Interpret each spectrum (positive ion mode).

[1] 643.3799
big peaks: 155.0811 [C7H11N2O2+] 183.1493 [C10H19N2O+] 229.1548 [C11H21N2O3+] 342.2381 [C17H32N3O4+] 643.3801 [C33H51N6O7+ (precursor)]
mid-size peaks: 86.0954 [C5H12N+] 116.0707 [C5H10NO2+] 120.0803 127.0871 [C6H11N2O+] 178.1327 [C10H16N3+] 211.1441 [C11H19N2O2+] 217.1317 [C11H15N5+•] 244.1277 [C10H18N3O4+] 245.1294 284.1375 302.1481 [C16H20N3O3+] 326.2088 343.2428 344.1874 360.1937 [C24H26NO2+] 399.2045 [C23H29NO5+•] 484.2916 489.3048 [C26H41N4O5+] 512.2896 [C32H38N3O3+]
small peaks: 110.0708 [C5H8N3+] 126.0545 [C6H8NO2+] 230.1133 [C9H16N3O4+] 387.2412 [C26H31N2O+]
Call: [M+H]+ of C33H50N6O7; a weak lead is CCC(C)C(NC(=O)C1CCCN1C(=O)C(Cc1ccccc1)NC(=O)C1CCCN1C(=O)CN)C(=O)NC(CC(C)C)C(=O)O or something close to it. Likely class: Polypeptides. Retention 2.8 min.
Structure candidates for C33H50N6O7 [M+H]+, most likely first: CCC(C)C(NC(=O)C1CCCN1C(=O)C(Cc1ccccc1)NC(=O)C1CCCN1C(=O)CN)C(=O)NC(CC(C)C)C(=O)O: 0.19; CCC(C)C(NC(=O)C(NC(=O)C1CCCN1C(=O)C(Cc1ccccc1)NC(=O)C1CCCN1C(=O)CN)C(C)CC)C(=O)O: 0.14; not listed: 0.67

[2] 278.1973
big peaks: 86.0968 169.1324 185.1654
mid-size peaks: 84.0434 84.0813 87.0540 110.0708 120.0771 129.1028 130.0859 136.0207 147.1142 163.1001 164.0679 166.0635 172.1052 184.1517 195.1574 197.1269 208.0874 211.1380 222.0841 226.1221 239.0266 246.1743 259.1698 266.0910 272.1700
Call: Fragments with one fitting formula: 130.0859 C6H12NO2+, 110.0708 C5H8N3+, 86.0968 C5H12N+. Often a marker: 110.0708 (histidine immonium), 86.0968 (leucine or isoleucine immonium); isomers are possible. Retention 1.8 min.

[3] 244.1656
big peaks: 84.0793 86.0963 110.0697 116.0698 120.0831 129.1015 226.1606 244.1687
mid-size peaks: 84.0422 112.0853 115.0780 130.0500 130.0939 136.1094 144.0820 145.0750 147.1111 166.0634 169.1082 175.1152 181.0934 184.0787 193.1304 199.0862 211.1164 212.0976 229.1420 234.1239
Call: Fragments with one fitting formula: 130.0500 C5H8NO3+, 116.0698 C5H10NO2+, 86.0963 C5H12N+. Often a marker: 86.0963 (leucine or isoleucine immonium); isomers are possible. Retention 0.7 min.

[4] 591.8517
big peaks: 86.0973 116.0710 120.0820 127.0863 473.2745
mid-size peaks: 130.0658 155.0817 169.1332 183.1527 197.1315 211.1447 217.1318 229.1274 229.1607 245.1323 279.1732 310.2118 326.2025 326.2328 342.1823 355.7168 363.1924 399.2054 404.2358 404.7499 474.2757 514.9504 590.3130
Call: Fragments with one fitting formula: 169.1332 C9H17N2O+, 127.0863 C6H11N2O+. Retention 3.2 min.

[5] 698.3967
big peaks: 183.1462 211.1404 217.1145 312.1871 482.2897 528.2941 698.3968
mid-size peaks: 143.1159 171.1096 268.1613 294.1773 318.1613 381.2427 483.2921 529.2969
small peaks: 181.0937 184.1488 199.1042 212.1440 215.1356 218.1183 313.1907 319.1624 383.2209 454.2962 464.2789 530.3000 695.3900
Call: Candidate ion formulas, none certain: C36H57N3NaO9+ 0.34. Retention 2.4 min.

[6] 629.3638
big peaks: 155.0803 [C7H11N2O2+] 183.1491 [C10H19N2O+] 328.2225 [C16H30N3O4+] 629.3638 [C32H49N6O7+ (precursor)]
mid-size peaks: 86.0964 [C5H12N+] 120.0803 127.0859 [C6H11N2O+] 211.1430 [C11H19N2O2+] 217.1328 [C13H17N2O+] 229.1539 [C11H21N2O3+] 284.1405 302.1484 [C16H20N3O3+] 329.2250 475.2927 512.2868
small peaks: 116.0694 [C5H10NO2+] 147.0755 [C5H11N2O3+] 184.1523 213.1219 [C10H17N2O3+] 215.1375 [C10H19N2O3+] 231.1691 [C11H23N2O3+] 245.1260 256.1430 [C15H18N3O+] 360.1896 383.2238 [C13H31N6O7+] 399.2010 [C21H27N4O4+] 484.2890 [C26H38N5O4+] 627.3464
Call: [M+H]+ of C32H48N6O7; a weak lead is CCC(C)C(NC(=O)C1CCCN1C(=O)C(Cc1ccccc1)NC(=O)C1CCCN1C(=O)CN)C(=O)NC(C(=O)O)C(C)C or something close to it. Likely class: Polypeptides. Retention 2.7 min.
Structure candidates for C32H48N6O7 [M+H]+, most likely first: CCC(C)C(NC(=O)C1CCCN1C(=O)C(Cc1ccccc1)NC(=O)C1CCCN1C(=O)CN)C(=O)NC(C(=O)O)C(C)C: 0.42; CC(C)CC(NC(=O)C1CCCN1C(=O)C(Cc1ccccc1)NC(=O)C1CCCN1C(=O)CN)C(=O)NC(C(=O)O)C(C)C (in silico): 0.07; not listed: 0.51

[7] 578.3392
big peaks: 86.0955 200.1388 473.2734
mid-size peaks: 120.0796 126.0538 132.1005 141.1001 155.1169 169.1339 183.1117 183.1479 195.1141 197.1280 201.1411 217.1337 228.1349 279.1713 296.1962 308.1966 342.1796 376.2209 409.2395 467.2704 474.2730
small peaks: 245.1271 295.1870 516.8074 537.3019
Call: Fragments with one fitting formula: 86.0955 C5H12N+. Often a marker: 86.0955 (leucine or isoleucine immonium); isomers are possible. Retention 3.0 min.

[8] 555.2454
big peaks: 244.1293 [C10H18N3O4+] 245.1136 553.3346
mid-size peaks: 120.0804 136.0757 [C8H10NO+] 147.0763 [C5H11N2O3+] 183.1495 [C10H19N2O+] 211.1441 [C11H19N2O2+] 246.1167 283.1440 [C17H19N2O2+]
small peaks: 86.0961 [C5H12N+] 130.0493 [C5H8NO3+] 169.1339 227.1031 310.2125 [C16H28N3O3+] 311.1393 343.1986 408.1763 440.2513
Call: Likely formula C28H34N4O8 ([M+H]+, ion C28H35N4O8+). Likely class: Polypeptides. Retention 2.4 min.
Structure candidates for C28H34N4O8 [M+H]+, most likely first: NC(Cc1ccccc1)C(=O)NC(Cc1ccc(O)cc1)C(=O)N1CCCC1C(=O)NC(CCC(=O)O)C(=O)O (in silico): 0.21; not listed: 0.79

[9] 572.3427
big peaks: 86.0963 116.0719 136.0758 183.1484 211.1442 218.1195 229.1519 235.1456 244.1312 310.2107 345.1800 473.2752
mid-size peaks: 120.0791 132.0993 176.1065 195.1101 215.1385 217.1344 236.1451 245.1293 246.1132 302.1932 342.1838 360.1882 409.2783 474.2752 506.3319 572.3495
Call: Fragments with one fitting formula: 136.0758 C8H10NO+, 86.0963 C5H12N+. Often a marker: 136.0758 (tyrosine immonium); isomers are possible. Retention 3.1 min.

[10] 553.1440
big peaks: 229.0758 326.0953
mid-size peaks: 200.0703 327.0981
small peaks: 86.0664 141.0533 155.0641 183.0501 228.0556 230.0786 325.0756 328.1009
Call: No confident match or formula. Retention 2.5 min.

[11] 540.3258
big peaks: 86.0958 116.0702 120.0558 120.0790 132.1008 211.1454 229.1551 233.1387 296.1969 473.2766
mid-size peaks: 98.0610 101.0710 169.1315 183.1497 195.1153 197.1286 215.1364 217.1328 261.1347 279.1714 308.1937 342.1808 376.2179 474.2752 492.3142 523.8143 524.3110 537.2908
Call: Fragments with one fitting formula: 116.0702 C5H10NO2+, 101.0710 C4H9N2O+, 86.0958 C5H12N+. Often a marker: 86.0958 (leucine or isoleucine immonium); isomers are possible. Retention 3.1 min.

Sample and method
Study organism: Homo sapiens
Acquired on: maXis
Study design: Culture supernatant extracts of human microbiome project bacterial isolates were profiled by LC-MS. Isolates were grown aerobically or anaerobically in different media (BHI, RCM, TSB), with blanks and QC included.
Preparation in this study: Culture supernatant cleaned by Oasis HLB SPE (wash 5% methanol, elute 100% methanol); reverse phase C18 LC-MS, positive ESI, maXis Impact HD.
Setting: aerobic
Medium: tryptic soy broth
Material: culture supernatant
Extract: SPE, 100% methanol elution
Strain: Staphylococcus capitis SK14
Method: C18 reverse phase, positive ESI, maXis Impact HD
Dataset: HMP cultures full set
Tags: bacteria, cultures, gut
